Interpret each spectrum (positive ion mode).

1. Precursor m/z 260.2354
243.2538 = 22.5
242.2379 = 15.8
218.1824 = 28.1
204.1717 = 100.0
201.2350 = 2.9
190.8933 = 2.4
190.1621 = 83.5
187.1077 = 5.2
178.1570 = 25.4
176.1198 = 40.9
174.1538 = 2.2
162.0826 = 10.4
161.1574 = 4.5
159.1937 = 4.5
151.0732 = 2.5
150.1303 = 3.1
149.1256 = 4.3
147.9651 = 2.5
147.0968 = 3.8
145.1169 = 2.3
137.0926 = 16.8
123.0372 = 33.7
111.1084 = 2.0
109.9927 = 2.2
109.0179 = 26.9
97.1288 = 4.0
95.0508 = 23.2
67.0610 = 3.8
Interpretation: Ion formula C18H30N+; adduct and structure open. A better scan would help confirm this. Much of the strong signal is not assigned to this ion. RT 15.5 min.

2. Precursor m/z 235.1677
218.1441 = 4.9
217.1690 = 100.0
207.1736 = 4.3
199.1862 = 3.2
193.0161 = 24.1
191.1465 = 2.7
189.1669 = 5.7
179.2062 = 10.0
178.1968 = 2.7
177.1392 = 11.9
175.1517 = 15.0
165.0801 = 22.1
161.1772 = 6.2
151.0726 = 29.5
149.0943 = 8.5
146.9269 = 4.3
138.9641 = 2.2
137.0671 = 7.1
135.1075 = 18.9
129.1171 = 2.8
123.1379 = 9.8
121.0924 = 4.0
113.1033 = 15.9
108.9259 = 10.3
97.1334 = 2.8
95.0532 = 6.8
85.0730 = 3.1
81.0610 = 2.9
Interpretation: Ion formula C15H23O2+; adduct and structure open. A better scan would help confirm this. Much of the strong signal is not assigned to this ion. RT 15.5 min.

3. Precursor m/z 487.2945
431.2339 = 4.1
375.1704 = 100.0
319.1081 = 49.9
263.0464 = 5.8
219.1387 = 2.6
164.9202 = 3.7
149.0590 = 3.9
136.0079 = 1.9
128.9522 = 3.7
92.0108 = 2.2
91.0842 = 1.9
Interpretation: Main product ions: 431.2339 C25H36O4P+, 375.1704 C21H28O4P+, 319.1081 C17H20O4P+, 263.0464 C13H12O4P+. [M+H]+ of C29H43O4P; best candidate, uncertain: CC(C)(C)c1cc2c(c(C(C)(C)C)c1)OP(=O)(O)Oc1c(cc(C(C)(C)C)cc1C(C)(C)C)C2. Estimated probability 0.53. RT 17.8 min.
Structure candidates for C29H43O4P [M+H]+, most likely first: 0.53 CC(C)(C)c1cc2c(c(C(C)(C)C)c1)OP(=O)(O)Oc1c(cc(C(C)(C)C)cc1C(C)(C)C)C2; 0.04 CC(C)(C)c1ccc2c(C(C)(C)C)c1Cc1c(C(C)(C)C)ccc(c1C(C)(C)C)OP(=O)(O)O2; 0.04 COP1(=O)Oc2c(cc(C(C)(C)C)cc2C(C)(C)C)-c2cc(C(C)(C)C)cc(C(C)(C)C)c2O1; 0.04 CC(C)(C)c1cc2c(c(C(C)(C)C)c1)Cc1c(cc(C(C)(C)C)cc1C(C)(C)C)OP(=O)(O)O2; 0.35 other

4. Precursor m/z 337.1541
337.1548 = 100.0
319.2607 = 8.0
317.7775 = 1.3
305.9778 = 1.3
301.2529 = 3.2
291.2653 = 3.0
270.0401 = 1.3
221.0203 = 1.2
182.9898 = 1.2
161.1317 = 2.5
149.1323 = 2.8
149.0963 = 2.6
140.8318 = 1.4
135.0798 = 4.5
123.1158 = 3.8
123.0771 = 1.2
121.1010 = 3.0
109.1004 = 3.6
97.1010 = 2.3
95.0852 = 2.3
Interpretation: Low-mass fragments fit 161.1317 C12H17+, 149.1323 C11H17+, 135.0798 C9H11O+, 123.1158 C9H15+, 121.1010 C9H13+, 109.1004 C8H13+, 97.1010 C7H13+, 95.0852 C7H11+. Formula: undetermined. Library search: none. RT 17.2 min.

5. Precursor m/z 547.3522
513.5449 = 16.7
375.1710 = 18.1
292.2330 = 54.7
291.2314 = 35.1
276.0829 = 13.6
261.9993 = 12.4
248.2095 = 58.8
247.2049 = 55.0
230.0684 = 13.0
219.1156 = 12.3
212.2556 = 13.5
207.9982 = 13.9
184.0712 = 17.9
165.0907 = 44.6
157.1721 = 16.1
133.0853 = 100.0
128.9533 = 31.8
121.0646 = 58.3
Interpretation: Low-mass fragments fit 133.0853 C6H13O3+, 121.0646 C8H9O+. Possible markers: 133.0853 (polyethylene glycol unit). Formula: undetermined. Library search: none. RT 15.7 min.

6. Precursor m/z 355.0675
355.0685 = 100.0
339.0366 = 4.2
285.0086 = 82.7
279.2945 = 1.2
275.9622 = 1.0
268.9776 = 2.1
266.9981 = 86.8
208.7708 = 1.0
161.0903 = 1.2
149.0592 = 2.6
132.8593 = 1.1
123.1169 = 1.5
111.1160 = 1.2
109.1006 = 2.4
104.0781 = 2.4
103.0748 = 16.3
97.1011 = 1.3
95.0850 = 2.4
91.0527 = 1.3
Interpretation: Likely siloxane background ion. Estimated probability 0.95. RT 16.8 min.

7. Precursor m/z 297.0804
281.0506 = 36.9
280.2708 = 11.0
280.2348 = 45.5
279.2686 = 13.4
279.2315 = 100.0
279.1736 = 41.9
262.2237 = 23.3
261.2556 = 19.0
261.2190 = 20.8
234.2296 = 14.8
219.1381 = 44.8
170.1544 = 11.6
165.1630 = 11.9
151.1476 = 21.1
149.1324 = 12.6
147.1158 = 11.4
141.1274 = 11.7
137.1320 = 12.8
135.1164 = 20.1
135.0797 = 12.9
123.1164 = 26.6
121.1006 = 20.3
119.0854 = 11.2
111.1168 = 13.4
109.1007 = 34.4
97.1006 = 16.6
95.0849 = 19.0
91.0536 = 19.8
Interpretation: Low-mass fragments fit 135.1164 C10H15+, 123.1164 C9H15+, 121.1006 C9H13+, 111.1168 C8H15+, 109.1007 C8H13+, 97.1006 C7H13+, 95.0849 C7H11+, 91.0536 C7H7+. Possible markers: 91.0536 (benzyl or tropylium). Formula: undetermined. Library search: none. RT 16.7 min.

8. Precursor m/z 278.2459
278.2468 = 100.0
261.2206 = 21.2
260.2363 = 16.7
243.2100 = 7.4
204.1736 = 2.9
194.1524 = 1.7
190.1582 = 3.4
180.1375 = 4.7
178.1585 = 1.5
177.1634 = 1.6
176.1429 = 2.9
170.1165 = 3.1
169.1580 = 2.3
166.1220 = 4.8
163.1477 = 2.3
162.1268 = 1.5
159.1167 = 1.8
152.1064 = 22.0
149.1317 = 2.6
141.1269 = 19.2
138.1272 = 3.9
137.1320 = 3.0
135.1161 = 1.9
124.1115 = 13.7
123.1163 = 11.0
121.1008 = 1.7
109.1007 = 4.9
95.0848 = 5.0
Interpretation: Losses from the precursor: NH3 to 261.2206, H2O to 260.2363, H2O + NH3 to 243.2100. Fragments: 261.2206 C18H29O+, 152.1064 C9H14NO+, 141.1269 C9H17O+. A weak lead: FA 18:3 amide, C18H31NO, [M+H]+. Estimated probability 0.56. RT 17.7 min.

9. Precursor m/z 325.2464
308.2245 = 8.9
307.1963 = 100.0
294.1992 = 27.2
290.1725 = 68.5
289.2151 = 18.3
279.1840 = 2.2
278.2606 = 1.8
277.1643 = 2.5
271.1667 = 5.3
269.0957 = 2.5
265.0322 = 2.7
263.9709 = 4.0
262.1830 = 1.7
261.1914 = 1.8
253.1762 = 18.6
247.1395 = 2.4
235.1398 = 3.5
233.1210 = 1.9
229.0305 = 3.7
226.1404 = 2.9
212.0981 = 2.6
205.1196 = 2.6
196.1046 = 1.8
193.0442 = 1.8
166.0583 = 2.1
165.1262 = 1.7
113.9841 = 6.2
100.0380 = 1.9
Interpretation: Ion formula probably C18H33N2O3+. A better scan would help confirm this. Much of the strong signal is not assigned to this ion. RT 15.0 min.

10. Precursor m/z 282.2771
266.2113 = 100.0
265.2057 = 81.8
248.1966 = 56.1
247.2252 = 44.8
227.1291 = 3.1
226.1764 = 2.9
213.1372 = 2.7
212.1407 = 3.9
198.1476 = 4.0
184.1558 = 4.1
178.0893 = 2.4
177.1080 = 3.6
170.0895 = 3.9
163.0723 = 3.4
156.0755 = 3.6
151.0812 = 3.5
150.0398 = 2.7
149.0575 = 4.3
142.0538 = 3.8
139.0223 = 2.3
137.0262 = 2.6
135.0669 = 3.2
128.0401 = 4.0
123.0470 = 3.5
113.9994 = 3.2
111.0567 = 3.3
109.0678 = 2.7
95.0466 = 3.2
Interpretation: Ion formula probably C18H36NO+. Much of the strong signal is not assigned to this ion. RT 15.8 min.

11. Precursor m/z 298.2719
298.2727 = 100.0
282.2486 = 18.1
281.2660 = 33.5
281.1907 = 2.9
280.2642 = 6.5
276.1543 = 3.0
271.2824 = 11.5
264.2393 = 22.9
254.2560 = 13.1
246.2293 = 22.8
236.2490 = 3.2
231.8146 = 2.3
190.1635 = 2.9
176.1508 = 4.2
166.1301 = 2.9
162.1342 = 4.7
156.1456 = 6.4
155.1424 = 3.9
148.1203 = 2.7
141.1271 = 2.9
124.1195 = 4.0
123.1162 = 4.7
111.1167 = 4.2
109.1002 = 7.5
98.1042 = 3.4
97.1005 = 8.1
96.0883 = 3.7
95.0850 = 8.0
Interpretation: Peaks explained: 97.1005 C7H13+, 95.0850 C7H11+. Ion formula probably C18H36NO2+. RT 16.9 min.

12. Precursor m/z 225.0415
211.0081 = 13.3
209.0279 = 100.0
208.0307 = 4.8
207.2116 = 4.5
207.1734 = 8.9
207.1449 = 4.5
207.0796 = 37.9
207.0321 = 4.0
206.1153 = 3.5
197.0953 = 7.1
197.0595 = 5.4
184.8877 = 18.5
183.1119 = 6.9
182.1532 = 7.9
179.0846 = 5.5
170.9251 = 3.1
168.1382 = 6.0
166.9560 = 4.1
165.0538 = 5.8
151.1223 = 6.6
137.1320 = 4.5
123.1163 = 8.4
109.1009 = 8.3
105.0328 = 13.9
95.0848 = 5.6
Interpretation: Formula: undetermined. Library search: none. RT 16.8 min.

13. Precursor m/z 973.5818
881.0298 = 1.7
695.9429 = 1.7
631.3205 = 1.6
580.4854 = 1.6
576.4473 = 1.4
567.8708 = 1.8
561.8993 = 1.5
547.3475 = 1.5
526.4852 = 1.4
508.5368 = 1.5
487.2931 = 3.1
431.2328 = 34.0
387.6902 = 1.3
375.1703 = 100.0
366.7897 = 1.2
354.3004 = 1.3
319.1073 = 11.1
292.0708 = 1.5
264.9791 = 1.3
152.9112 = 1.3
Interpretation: Fragment formulas: 431.2328 C25H36O4P+, 375.1703 C21H28O4P+. Ion formula probably C58H87O8P2+. Estimated probability 0.83. RT 16.0 min.
Structure candidates for C29H43O4P [2M+H]+, most likely first: 0.30 CC(C)(C)c1cc2c(c(C(C)(C)C)c1)OP(=O)(O)Oc1c(cc(C(C)(C)C)cc1C(C)(C)C)C2; 0.70 other

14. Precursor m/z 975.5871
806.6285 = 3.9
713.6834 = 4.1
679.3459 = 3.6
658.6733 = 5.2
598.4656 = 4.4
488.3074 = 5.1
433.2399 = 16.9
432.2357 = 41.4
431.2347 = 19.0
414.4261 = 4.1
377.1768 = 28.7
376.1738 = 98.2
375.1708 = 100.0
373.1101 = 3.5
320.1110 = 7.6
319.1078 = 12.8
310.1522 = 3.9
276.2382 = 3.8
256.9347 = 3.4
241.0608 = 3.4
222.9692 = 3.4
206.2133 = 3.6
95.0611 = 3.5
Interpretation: Ion formula probably C58H87O8P2+. What was isolated is the M+2 isotope of that ion. RT 16.1 min.

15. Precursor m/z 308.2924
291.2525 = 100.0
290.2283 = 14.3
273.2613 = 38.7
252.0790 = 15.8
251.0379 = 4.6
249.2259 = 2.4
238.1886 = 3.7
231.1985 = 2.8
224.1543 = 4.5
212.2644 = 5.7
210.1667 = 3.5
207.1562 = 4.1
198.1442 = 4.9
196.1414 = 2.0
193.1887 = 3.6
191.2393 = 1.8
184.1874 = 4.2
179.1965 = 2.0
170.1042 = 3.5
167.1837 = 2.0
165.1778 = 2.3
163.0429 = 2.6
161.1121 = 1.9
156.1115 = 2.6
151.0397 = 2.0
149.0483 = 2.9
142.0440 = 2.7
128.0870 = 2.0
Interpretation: Ion formula C20H38NO+; adduct and structure open. A better scan would help confirm this. Much of the strong signal is not assigned to this ion. RT 17.4 min.

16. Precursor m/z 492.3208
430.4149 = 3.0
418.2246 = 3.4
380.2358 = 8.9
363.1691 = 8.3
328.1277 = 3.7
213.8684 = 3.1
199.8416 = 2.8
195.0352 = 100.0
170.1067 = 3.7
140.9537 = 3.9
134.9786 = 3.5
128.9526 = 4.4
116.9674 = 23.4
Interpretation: Ion formula probably C28H47NO4P+. This ion alone may not settle the call. Estimated probability 0.63. RT 16.4 min.

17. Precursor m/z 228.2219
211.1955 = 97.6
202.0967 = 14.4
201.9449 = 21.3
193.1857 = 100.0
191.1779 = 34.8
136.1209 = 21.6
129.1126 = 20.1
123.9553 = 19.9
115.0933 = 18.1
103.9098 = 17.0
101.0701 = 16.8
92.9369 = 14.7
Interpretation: Losses from the precursor: NH3 to 211.1955, H2O + NH3 to 193.1857. Formula: undetermined. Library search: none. RT 14.7 min.

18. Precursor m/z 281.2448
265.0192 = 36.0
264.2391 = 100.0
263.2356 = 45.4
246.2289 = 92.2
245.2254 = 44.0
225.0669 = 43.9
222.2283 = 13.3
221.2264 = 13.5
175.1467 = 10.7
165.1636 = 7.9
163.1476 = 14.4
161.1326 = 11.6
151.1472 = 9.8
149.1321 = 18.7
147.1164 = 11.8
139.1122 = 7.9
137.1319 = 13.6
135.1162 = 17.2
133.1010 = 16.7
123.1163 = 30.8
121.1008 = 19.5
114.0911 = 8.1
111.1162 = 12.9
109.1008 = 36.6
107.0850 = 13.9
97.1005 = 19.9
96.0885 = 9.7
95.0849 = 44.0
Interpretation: Losses from the precursor: H2O to 263.2356, 2 H2O to 245.2254. Fragments: 263.2356 C18H31O+, 245.2254 C18H29+. Ion formula C18H33O2+; adduct and structure open. Estimated probability 0.99. RT 15.3 min.

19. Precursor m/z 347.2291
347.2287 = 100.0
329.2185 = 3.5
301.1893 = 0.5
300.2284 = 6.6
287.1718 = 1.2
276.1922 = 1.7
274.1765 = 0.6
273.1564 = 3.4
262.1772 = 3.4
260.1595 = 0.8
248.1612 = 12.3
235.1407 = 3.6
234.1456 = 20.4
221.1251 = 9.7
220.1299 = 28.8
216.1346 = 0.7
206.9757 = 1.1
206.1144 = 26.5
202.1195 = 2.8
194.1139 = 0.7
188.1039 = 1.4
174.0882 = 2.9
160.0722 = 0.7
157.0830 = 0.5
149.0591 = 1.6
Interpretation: Ion formula probably C18H32N2NaO3+. Estimated probability 0.56. RT 14.9 min.

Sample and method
Species: Homo sapiens
MS platform: LTQ Orbitrap Velos
Method: lipidomics, positive mode
Material: Calu-3 2B4 cells
Treatment: icMERS-CoV infection
Time: 18 hours
Study: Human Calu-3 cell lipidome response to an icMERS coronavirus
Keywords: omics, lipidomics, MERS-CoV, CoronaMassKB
